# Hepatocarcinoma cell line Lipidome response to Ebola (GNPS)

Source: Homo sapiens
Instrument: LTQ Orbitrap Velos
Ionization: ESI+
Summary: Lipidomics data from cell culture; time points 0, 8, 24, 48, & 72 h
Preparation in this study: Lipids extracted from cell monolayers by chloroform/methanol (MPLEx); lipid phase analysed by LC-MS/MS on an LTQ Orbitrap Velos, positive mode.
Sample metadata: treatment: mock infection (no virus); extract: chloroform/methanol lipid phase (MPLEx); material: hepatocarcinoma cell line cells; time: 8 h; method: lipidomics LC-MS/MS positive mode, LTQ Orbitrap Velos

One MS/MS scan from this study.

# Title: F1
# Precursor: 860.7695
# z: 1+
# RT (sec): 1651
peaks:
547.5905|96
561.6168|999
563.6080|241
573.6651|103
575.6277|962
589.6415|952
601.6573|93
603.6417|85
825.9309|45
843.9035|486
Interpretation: Tentative composition C54H102NO6+. A better scan would help confirm this.
